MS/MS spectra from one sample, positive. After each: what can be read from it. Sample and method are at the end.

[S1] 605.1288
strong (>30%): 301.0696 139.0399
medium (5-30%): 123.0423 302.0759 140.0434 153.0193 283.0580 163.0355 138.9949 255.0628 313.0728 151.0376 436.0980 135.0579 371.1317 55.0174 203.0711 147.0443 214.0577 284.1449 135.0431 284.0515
Ion formula probably C31H25O13+. This scan alone may not settle the call. RT = 6.0 min

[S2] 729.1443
strong (>30%): 153.0182 [C7H5O4+] 271.0597 [C15H11O5+] 127.0384 [C6H7O3+]
medium (5-30%): 259.0587 [C14H11O5+] 247.0600 [C13H11O5+] 287.0540 [C15H11O6+] 289.0715 409.0894 [C22H17O8+] 163.0391 [C9H7O3+] 245.0461 139.0394 [C7H7O3+] 419.0771 [C23H15O8+] 151.0374 411.1095 123.0448 433.0911 [C24H17O8+] 559.1277 407.0777 301.0746 331.0400 179.0322 154.0212
C37H29O16+; most likely C37H28O16 as [M+H]+. No structure assigned. RT = 5.7 min

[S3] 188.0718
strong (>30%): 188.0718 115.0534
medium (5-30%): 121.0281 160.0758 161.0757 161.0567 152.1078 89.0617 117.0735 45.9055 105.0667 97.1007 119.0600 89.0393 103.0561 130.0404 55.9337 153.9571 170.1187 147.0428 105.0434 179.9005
Mass differences fit CO to 160.0758. Fragments with one fitting formula: 97.1007 C7H13+. RT = 6.2 min

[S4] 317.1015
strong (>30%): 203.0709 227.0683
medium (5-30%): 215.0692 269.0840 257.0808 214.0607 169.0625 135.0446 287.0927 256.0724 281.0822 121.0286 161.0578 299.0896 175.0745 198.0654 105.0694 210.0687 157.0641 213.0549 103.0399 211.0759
Ion formula C17H17O6+; adduct and structure open. RT = 6.3 min

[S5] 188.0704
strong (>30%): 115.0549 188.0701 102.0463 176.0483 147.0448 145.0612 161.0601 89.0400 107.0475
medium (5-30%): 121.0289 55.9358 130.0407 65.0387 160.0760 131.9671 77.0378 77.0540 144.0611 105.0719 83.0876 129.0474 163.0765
Ion formula probably C11H10NO2+. RT = 6.3 min

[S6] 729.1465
strong (>30%): 153.0181 [C7H5O4+] 271.0605 [C15H11O5+]
medium (5-30%): 287.0544 [C15H11O6+] 247.0591 [C13H11O5+] 127.0383 [C6H7O3+] 123.0449 289.0717 409.0949 163.0375 [C9H7O3+] 411.1044 [C22H19O8+] 139.0369 245.0439 [C13H9O5+] 259.0605 [C14H11O5+] 303.0503 [C15H11O7+] 151.0398 291.0883 272.0630 331.0458 313.0707 [C17H13O6+] 579.1126 [C29H23O13+] 154.0198 283.0641 [C9H15O10+]
C37H29O16+; most likely C37H28O16 as [M+H]+. No structure assigned. RT = 5.7 min

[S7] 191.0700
strong (>30%): 191.0697 [C11H11O3+ (precursor)] 176.0463 [C10H8O3+•] 145.0665 115.0548 [C9H7+] 121.0273 [C7H5O2+] 102.0469 [C8H6+•]
medium (5-30%): 147.0448 163.0750 [C10H11O2+] 91.0523 173.0573 121.0662 177.0480 128.0614 [C10H8+•] 107.0507 148.0512 [C9H8O2+•] 116.0592 103.0543 [C8H7+] 55.0552 121.0409 131.0491 [C9H7O+] 131.0837 176.0880
C11H11O3+; most likely C11H10O3 as [M+H]+. No structure assigned. This scan alone may not settle the call. RT = 6.2 min

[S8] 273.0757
strong (>30%): 123.0431 [C7H7O2+]
medium (5-30%): 77.0400 105.0320 189.0504 124.0461 271.0570 68.0568 147.0416 143.0474 151.0563 156.0609 68.9982 152.0587 202.0608 197.0615 238.0558 148.0470 231.0617 124.0648 122.8372 163.0361 118.0733
Ion formula probably C15H13O5+. This scan alone may not settle the call. RT = 5.6 min

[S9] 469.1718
strong (>30%): 183.0655 [C9H11O4+] 123.0442 [C7H7O2+] 155.0699 [C8H11O3+] 95.0490 [C6H7O+] 225.0766 167.0688 [C9H11O3+] 181.0480 [C9H9O4+]
medium (5-30%): 195.0641 [C10H11O4+] 184.0668 226.0804 180.0745 207.0670 151.0376 [C8H7O3+] 77.0380 [C6H5+] 111.0448 140.0512 176.0467 [C10H8O3+•] 124.0483 199.0682 305.0768 183.0965 252.0899
Ion formula probably C22H29O11+. This scan alone may not settle the call. RT = 6.0 min

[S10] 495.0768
strong (>30%): 319.0430 [C15H11O8+]
medium (5-30%): 273.0386 [C14H9O6+] 320.0451 123.0423 111.0079 [C5H3O3+] 154.0212 166.0244 113.0211 142.0209 232.0334 159.0304 257.1342 280.0674 124.0500 153.0158 245.0416 493.2149 165.0202 181.9646 263.0502 263.1185 291.0503 [C14H11O7+]
[M+H]+ of C21H18O14; a weak lead is Hibifolin, O=C(O)C1OC(Oc2c(O)cc(O)c3c(=O)c(O)c(-c4ccc(O)c(O)c4)oc23)C(O)C(O)C1O or something close to it. Likely class: Flavonoids. RT = 6.3 min.
Structure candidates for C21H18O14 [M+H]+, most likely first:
  0.18 Hibifolin, O=C(O)C1OC(Oc2c(O)cc(O)c3c(=O)c(O)c(-c4ccc(O)c(O)c4)oc23)C(O)C(O)C1O
  0.04 Myricetin 3-glucuronide, O=C(O)C1OC(Oc2c(-c3cc(O)c(O)c(O)c3)oc3cc(O)cc(O)c3c2=O)C(O)C(O)C1O
  0.04 myricetin 7-O-glucuronide, O=C(O)C1OC(Oc2cc(O)c3c(=O)c(O)c(-c4cc(O)c(O)c(O)c4)oc3c2)C(O)C(O)C1O
  0.74 other

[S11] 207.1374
strong (>30%): 95.0851 [C7H11+] 149.0945 55.0539 [C4H7+] 91.0538 [C7H7+] 123.0812 119.0855 [C9H11+] 121.1010 [C9H13+] 125.0959 [C8H13O+] 67.0540 [C5H7+]
medium (5-30%): 107.0853 [C8H11+] 77.0373 123.1146 147.1150 133.1004 [C10H13+] 95.0493 [C6H7O+] 103.0534 [C8H7+] 105.0700 [C8H9+] 161.1321 [C12H17+] 150.0998 151.1139 117.0676 96.0879
C13H19O2+; most likely C13H18O2 as [M+H]+. No structure assigned. RT = 5.7 min.
Structure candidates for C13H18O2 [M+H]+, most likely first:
  0.06 4-Oxo-b-ionone, CC(=O)C=CC1=C(C)C(=O)CCC1(C)C
  0.04 3,5,5-trimethyl-4-[(E)-3-oxobut-1-enyl]cyclohex-3-en-1-one, CC(=O)C=CC1=C(C)CC(=O)CC1(C)C
  0.90 other

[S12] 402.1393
strong (>30%): 177.0548 [C10H9O3+] 223.0610 [C14H9NO2+•] 163.0412
medium (5-30%): 178.0615 [C10H10O3+•] 205.0514 153.0584 113.0598 [C6H9O2+] 123.0444 [C7H7O2+] 177.1019 138.0280 137.0210 161.0597 [C10H9O2+] 119.0493 [C8H7O+] 224.0655 87.0439 [C4H7O2+] 135.0421 139.0750 [C8H11O2+] 181.0482 [C9H9O4+] 259.0730 367.1210 121.0289 [C7H5O2+] 150.0622
Ion formula probably C17H24NO10+. RT = 5.9 min

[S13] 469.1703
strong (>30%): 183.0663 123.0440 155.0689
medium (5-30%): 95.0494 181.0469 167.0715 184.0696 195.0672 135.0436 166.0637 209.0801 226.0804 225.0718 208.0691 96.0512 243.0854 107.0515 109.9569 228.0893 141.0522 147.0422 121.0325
Ion formula C22H29O11+; adduct and structure open. This scan alone may not settle the call. RT = 6.0 min

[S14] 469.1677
strong (>30%): 183.0638 [C9H11O4+] 155.0696 [C8H11O3+]
medium (5-30%): 95.0176 181.0529 123.0452 95.0495 [C6H7O+] 305.0997 [C16H17O6+] 225.0767 388.8300 140.0457 [C7H8O3+•] 77.0366 137.0595 [C8H9O2+] 153.0528 209.0775 327.0977 299.0567 165.0519 235.1081 184.0700 243.0837 306.1526
Ion formula probably C22H29O11+. This scan alone may not settle the call. RT = 5.9 min

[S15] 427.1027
strong (>30%): 139.0384 [C7H7O3+] 301.0696 [C16H13O6+] 123.0435 [C7H7O2+] 151.0384 [C8H7O3+] 229.0492 [C13H9O4+] 287.0560 175.0381 [C10H7O3+] 149.0223 [C8H5O3+]
medium (5-30%): 247.0604 [C13H11O5+] 283.0619 149.0587 [C9H9O2+] 233.0455 163.0410 140.0434 68.9946 138.9171 155.0474 193.0500 259.0548 124.0478 203.0381 243.0609
C22H19O9+; most likely C22H18O9 as [M+H]+. No structure assigned. This scan alone may not settle the call. RT = 6.0 min

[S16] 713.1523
strong (>30%): 409.0911 [C22H17O8+] 283.0622
medium (5-30%): 299.0560 410.0984 [C22H18O8+•] 271.0581 [C15H11O5+] 153.0186 [C7H5O4+] 139.0381 [C7H7O3+] 287.0564 272.0622 284.0642 163.0373 543.0873 [C29H19O11+] 197.0589 [C13H9O2+] 411.1086 123.0612 172.0329 245.0415 123.0419 203.2135 273.0875 303.0923 283.1196
C37H29O15+; most likely C37H28O15 as [M+H]+. No structure assigned. RT = 6.0 min

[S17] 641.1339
strong (>30%): 303.0490 [C15H11O7+]
medium (5-30%): 465.1022 [C21H21O12+] 327.0846 [C18H15O6+] 141.0223 304.0484 641.1342 [C27H29O18+ (precursor)] 305.0628 [C15H13O7+] 123.0681 303.0958 113.0247 85.0290 [C4H5O2+] 113.0031 479.0833 345.0638 [C10H17O13+] 129.0636 465.2778 429.0782 [C21H17O10+] 480.0969 515.1266 381.1222
weak (<5%): 484.0468 248.0803
[M+H]+ of C27H28O18; a weak lead is Nelumboside, O=C(O)C1OC(Oc2c(-c3ccc(O)c(O)c3)oc3cc(O)cc(O)c3c2=O)C(O)C(O)C1OC1OC(CO)C(O)C(O)C1O or something close to it. Likely class: Flavonoids. RT = 6.1 min

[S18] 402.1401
strong (>30%): 177.0551 223.0605 [C11H11O5+] 205.0502 163.0402
medium (5-30%): 218.1288 [C14H18O2+•] 177.0785 [C10H11NO2+•] 123.0440 [C7H7O2+] 153.0532 [C8H9O3+] 91.0521 178.0611 207.0631 151.0492 251.0532 [C12H11O6+] 127.0519 137.0201 187.0418 77.0388 [C6H5+] 125.9764 206.0476 277.9891 71.0492 [C4H7O+] 369.1172
Ion formula probably C17H24NO10+. This scan alone may not settle the call. RT = 6.0 min

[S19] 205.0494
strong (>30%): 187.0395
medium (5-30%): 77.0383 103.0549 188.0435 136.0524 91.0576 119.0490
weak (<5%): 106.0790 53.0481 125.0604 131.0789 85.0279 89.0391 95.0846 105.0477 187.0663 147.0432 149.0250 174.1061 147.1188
Ion formula C11H9O4+; adduct and structure open. This scan alone may not settle the call. RT = 6.0 min

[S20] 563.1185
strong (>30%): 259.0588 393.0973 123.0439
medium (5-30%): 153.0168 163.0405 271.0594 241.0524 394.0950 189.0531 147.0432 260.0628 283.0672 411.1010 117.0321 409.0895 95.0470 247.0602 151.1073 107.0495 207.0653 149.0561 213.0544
Fragments with one fitting formula: 151.1073 C5H15N2O3+, 123.0439 C7H7O2+, 107.0495 C7H7O+. RT = 6.0 min

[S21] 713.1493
strong (>30%): 283.0599 [C16H11O5+] 409.0906 [C22H17O8+] 139.0399 271.0613
medium (5-30%): 299.0546 [C16H11O6+] 287.0540 [C15H11O6+] 410.0920 284.0647 163.0398 153.0188 417.1003 151.0370 273.0814 123.0427 [C7H7O2+] 255.0636 [C15H11O4+] 285.0754 [C16H13O5+] 283.9250 455.1006 164.0431 379.0875 165.0561 128.1509
C37H29O15+; most likely C37H28O15 as [M+H]+. No structure assigned. RT = 6.0 min

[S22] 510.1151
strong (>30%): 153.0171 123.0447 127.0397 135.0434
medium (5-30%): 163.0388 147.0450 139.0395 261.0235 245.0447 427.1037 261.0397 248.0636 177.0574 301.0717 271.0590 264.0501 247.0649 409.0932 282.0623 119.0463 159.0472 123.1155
Fragments with one fitting formula: 123.1155 C9H15+. RT = 6.0 min

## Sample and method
Organism: Nepenthes x ventrata
Acquired on: Bruker Daltonics maXis series
Extract: polar (methanol buffer)
Time: 72 h
Method: concentrated injection, positive mode
Material: leaf blade
Treatment: untreated (no prey)
Data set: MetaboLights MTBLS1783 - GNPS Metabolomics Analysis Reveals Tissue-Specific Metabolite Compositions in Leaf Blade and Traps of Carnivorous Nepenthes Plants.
